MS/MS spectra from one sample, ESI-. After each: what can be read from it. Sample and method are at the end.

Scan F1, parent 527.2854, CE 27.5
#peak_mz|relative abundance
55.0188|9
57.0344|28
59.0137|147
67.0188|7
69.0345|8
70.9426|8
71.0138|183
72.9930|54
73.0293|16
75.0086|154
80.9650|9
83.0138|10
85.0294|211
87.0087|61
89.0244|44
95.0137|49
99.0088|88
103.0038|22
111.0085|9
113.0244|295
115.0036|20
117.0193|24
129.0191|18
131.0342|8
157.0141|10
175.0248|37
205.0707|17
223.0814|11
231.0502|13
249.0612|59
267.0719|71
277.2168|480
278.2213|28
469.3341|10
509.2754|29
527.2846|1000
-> C27H43O10-; most likely C27H44O10 as [M-H]-. No structure assigned. Estimated probability 0.99.
Chance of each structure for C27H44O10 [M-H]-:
CCC=CCC=CCC=CCCCCCCCC(=O)OCC(O)COC1OC(C(=O)O)C(O)C(O)C1O (in silico) (15%)
CCC=CCC=CCC=CCCCCCCCC(=O)OCC(CO)OC1OC(C(=O)O)C(O)C(O)C1O (in silico) (3%)
not listed (82%)
Peak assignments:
57.0344 C3H5O-
59.0137 C2H3O2-
71.0138 C3H3O2-
72.9930 C2HO3-
75.0086 C2H3O3-
85.0294 C4H5O2-
87.0087 C3H3O3-
89.0244 C3H5O3-
95.0137 C5H3O2-
99.0088 C4H3O3-
103.0038 C3H3O4-
113.0244 C5H5O3-
115.0036 C4H3O4-
117.0193 C4H5O4-
175.0248 C6H7O6-
267.0719 C9H15O9-
509.2754 C27H41O9- (H2O lost)
527.2846 precursor

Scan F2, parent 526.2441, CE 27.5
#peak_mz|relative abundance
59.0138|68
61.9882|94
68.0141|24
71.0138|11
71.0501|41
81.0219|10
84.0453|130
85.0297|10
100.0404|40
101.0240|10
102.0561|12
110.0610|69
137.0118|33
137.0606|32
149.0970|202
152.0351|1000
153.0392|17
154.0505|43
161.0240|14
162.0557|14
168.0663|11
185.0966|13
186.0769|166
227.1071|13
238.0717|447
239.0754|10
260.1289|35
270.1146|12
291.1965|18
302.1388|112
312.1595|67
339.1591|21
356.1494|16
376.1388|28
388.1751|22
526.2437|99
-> Fragments with one fitting formula: 110.0610 C6H8NO-, 84.0453 C4H6NO-, 59.0138 C2H3O2-. No confident formula. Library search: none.

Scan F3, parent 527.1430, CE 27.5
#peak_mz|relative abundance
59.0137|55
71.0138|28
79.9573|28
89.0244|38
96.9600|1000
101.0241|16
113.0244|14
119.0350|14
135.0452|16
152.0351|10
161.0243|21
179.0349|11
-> Fragments with one fitting formula: 59.0137 C2H3O2-. Formula candidates: C25H27N4O5S2-, score 0.13. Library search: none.

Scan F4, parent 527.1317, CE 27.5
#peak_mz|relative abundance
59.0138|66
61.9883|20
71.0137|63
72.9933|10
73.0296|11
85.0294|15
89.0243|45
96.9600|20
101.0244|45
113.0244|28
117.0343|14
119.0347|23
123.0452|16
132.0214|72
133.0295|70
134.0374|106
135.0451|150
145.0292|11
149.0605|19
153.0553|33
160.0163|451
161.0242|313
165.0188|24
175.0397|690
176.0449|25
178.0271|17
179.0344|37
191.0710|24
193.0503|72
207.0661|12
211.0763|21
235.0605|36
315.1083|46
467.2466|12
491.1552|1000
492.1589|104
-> Losses from the precursor: HCl to 491.1552. Fragments with one fitting formula: 71.0137 C3H3O2-, 59.0138 C2H3O2-. No confident formula. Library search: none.

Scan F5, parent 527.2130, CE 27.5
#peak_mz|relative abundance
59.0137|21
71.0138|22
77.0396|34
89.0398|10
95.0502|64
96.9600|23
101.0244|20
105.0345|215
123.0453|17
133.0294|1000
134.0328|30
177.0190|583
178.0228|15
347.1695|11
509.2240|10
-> Fragments with one fitting formula: 105.0345 C7H5O-, 95.0502 C6H7O-. No confident formula. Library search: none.

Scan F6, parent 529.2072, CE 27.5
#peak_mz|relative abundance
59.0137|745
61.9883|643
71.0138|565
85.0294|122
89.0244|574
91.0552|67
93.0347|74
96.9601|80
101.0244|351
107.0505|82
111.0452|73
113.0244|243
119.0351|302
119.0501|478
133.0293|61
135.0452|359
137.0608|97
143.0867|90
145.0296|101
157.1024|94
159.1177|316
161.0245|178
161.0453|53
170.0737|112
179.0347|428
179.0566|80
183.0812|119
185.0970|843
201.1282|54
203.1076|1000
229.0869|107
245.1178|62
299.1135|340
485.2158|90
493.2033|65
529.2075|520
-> Fragments with one fitting formula: 157.1024 C12H13-, 143.0867 C11H11-, 119.0501 C8H7O-, 119.0351 C4H7O4-, 113.0244 C5H5O3-, 111.0452 C6H7O2-, 107.0505 C7H7O-, 101.0244 C4H5O3-, 93.0347 C6H5O-, 91.0552 C7H7-, 89.0244 C3H5O3-, 85.0294 C4H5O2-, 71.0138 C3H3O2-, 59.0137 C2H3O2-. Often a marker: 113.0244 (hexuronic acid or hexose fragment), 89.0244 (lactate); isomers are possible. No confident formula. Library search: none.

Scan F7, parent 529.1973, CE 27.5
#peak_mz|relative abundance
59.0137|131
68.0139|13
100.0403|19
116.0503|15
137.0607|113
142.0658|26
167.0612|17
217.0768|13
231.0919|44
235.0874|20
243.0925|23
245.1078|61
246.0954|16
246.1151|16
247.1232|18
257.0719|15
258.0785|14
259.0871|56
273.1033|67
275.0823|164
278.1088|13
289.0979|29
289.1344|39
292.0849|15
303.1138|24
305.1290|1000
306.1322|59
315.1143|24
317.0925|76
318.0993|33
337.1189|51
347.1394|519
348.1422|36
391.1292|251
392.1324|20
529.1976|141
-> Fragments with one fitting formula: 59.0137 C2H3O2-. Formula candidates: C22H33N4O9S-, score 0.16. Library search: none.

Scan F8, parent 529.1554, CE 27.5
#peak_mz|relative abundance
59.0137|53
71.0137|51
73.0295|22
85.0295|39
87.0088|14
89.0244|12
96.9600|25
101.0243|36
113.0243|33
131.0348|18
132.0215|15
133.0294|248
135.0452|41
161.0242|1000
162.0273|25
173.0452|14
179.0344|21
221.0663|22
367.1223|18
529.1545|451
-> Fragments with one fitting formula: 71.0137 C3H3O2-, 59.0137 C2H3O2-. No confident formula. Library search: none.

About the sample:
Source given for the study: Osmanthus fragrans
MS platform: Q Exactive
Project: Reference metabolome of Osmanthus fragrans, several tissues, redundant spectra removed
